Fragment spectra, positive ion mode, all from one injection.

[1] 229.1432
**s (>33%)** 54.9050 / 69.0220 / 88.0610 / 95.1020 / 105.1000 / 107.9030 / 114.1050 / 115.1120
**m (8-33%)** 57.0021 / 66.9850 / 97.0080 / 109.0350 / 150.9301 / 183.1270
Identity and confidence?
Formula: undetermined. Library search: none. Observed at 1475 s.

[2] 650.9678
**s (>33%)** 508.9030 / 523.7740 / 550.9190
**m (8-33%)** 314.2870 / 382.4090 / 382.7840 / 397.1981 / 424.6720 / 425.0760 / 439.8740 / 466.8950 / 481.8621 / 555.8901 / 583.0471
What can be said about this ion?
Reads as inorganic or metal-containing ion. Estimated probability 0.65. Observed at 1475 s.

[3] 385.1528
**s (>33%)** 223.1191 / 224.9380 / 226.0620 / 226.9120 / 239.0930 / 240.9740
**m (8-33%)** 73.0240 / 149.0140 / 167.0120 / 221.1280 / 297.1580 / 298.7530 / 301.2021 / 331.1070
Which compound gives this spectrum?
Losses from the precursor: C6H10O4 to 239.0930. Formula: undetermined. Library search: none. Observed at 1489 s.

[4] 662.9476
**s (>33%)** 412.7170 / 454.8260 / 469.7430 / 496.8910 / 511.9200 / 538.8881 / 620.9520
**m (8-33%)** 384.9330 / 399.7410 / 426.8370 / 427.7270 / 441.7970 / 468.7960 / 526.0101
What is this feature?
Reads as inorganic or metal-containing ion. Estimated probability 0.65. Observed at 1474 s.

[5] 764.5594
**s (>33%)** 183.9991 [C3H7NO6P+] / 624.5391
**m (8-33%)** 185.0330
**w (<8%)** 86.0791 / 623.5050 / 706.5200
Annotation?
Best ion formula, uncertain: C44H79NO7P+. Observed at 1476 s.

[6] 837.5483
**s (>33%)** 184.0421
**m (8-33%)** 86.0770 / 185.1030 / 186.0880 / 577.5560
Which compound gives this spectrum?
Best ion formula, uncertain: C43H82O13P+. A better scan would help confirm this. Observed at 1477 s.

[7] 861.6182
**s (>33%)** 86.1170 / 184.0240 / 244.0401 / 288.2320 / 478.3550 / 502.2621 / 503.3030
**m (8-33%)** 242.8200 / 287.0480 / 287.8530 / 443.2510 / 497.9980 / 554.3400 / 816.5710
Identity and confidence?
Formula: undetermined. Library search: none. Observed at 1482 s.

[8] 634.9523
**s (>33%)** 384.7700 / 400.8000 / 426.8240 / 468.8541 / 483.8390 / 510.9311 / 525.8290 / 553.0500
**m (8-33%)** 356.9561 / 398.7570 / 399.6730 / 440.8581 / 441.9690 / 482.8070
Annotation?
Reads as inorganic or metal-containing ion. Estimated probability 0.65. Observed at 1475 s.

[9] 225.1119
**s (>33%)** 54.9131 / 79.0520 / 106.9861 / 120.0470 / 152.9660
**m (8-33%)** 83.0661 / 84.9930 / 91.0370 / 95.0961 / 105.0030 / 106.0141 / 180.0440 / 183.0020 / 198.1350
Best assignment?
The ion is C12H17O4+. A better scan would help confirm this. Some main peaks are unassigned, so the spectrum may be mixed. Observed at 1475 s.

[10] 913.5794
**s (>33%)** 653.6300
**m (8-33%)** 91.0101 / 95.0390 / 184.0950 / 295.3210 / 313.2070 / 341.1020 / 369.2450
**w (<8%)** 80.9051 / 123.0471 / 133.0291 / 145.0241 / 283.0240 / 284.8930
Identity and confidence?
Best ion formula, uncertain: C49H86O13P+. Another ion of the same compound would help confirm this. Some main peaks are unassigned, so the spectrum may be mixed. Observed at 1474 s.

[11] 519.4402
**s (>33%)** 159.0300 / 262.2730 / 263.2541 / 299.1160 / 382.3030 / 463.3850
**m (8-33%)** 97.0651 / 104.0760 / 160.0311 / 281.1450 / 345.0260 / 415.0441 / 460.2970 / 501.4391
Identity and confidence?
Formula: undetermined. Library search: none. Observed at 1478 s.

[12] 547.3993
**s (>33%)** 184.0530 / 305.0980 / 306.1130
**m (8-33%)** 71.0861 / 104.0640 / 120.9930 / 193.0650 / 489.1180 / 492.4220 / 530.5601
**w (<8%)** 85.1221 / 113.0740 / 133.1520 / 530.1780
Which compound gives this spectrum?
Best ion formula, uncertain: C33H55O6+. A better scan would help confirm this. Some main peaks are unassigned, so the spectrum may be mixed. Observed at 1474 s.

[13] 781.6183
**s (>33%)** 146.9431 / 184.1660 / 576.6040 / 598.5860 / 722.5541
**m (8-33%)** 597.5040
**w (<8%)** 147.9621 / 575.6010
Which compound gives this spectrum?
Best ion formula, uncertain: C45H86N2O6P+. A better scan would help confirm this. Observed at 1487 s.

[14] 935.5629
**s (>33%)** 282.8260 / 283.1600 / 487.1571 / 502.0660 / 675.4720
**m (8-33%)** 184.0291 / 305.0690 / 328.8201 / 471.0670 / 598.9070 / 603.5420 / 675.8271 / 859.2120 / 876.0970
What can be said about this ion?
Best ion formula, uncertain: C49H85NaO13P+. Another ion of the same compound would help confirm this. Some main peaks are unassigned, so the spectrum may be mixed. Observed at 1480 s.

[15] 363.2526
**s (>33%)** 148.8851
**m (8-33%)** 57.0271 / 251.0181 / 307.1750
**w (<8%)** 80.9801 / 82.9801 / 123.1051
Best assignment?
Best ion formula, uncertain: C22H35O4+. A better scan would help confirm this. Some main peaks are unassigned, so the spectrum may be mixed. Observed at 1478 s.

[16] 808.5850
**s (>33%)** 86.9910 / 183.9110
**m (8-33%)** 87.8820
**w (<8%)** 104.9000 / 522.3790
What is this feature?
Best ion formula, uncertain: C46H83NO8P+. Some main peaks are unassigned, so the spectrum may be mixed. Observed at 1475 s.

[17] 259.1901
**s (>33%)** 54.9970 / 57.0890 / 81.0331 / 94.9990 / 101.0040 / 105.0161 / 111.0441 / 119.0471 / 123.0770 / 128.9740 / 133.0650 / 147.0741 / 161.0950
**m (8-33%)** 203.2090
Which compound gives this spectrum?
Formula: undetermined. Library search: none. Observed at 1477 s.

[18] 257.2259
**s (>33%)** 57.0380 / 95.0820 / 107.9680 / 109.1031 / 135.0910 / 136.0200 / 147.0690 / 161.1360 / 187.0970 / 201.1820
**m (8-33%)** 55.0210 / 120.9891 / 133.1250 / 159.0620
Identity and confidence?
Formula: undetermined. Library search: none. Observed at 1478 s.

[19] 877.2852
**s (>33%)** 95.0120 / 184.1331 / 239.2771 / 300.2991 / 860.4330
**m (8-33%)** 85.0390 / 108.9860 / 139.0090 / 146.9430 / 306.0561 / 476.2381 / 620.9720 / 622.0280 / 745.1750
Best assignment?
Formula: undetermined. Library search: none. Observed at 1477 s.

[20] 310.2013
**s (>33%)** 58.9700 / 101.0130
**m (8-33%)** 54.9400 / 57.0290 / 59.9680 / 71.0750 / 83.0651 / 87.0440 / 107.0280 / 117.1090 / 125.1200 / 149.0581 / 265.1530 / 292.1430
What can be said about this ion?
Best ion formula, uncertain: C17H28NO4+. Some main peaks are unassigned, so the spectrum may be mixed. Observed at 1479 s.

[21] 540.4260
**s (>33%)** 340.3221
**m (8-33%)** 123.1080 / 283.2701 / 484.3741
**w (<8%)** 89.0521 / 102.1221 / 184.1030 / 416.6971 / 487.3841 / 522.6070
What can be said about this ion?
Best ion formula, uncertain: C31H58NO6+. Observed at 1479 s.

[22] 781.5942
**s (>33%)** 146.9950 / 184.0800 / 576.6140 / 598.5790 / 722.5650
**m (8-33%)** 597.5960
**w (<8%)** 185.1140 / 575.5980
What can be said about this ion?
Best ion formula, uncertain: C45H83NO7P+. What was isolated is the M+1 isotope of that ion. Observed at 1480 s.

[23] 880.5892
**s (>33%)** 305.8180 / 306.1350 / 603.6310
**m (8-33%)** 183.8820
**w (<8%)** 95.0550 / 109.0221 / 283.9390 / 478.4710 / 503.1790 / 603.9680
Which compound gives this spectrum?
Best ion formula, uncertain: C45H87NO13P+. Another ion of the same compound would help confirm this. Observed at 1489 s.

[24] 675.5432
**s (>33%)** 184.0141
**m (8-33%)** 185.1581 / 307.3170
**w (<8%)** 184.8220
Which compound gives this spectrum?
Best ion formula, uncertain: C37H76N2O6P+. Observed at 1482 s.

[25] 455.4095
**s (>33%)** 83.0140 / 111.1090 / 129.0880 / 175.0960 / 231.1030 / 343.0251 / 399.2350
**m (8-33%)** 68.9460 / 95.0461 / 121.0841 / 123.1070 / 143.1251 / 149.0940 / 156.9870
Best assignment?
Best ion formula, uncertain: C28H55O4+. Observed at 1477 s.

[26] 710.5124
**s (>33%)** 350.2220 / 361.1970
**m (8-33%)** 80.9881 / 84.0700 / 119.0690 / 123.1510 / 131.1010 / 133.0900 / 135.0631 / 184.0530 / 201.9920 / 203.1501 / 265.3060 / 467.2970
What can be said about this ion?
Best ion formula, uncertain: C40H73NO7P+. A better scan would help confirm this. Observed at 1477 s.

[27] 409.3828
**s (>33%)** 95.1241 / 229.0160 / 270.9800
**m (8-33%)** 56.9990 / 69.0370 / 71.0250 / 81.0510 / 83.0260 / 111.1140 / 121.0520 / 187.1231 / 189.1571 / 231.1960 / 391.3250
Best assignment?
Formula: undetermined. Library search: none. Observed at 1480 s.

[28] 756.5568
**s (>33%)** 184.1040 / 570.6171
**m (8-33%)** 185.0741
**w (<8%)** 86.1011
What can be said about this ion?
Best ion formula, uncertain: C42H79NO8P+. A better scan would help confirm this. Some main peaks are unassigned, so the spectrum may be mixed. Observed at 1480 s.

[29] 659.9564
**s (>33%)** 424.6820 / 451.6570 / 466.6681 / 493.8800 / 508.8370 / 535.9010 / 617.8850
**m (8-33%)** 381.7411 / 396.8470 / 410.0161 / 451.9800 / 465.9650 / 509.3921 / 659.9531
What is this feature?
Reads as inorganic or metal-containing ion. Estimated probability 0.65. Observed at 1475 s.

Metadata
Species: Homo sapiens
Acquired on: Orbitrap Eclipse
Study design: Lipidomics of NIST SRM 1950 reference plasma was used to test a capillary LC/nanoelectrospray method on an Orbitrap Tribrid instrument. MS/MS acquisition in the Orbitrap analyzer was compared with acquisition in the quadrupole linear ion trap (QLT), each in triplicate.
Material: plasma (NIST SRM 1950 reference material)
Method: MS/MS in quadrupole linear ion trap
Data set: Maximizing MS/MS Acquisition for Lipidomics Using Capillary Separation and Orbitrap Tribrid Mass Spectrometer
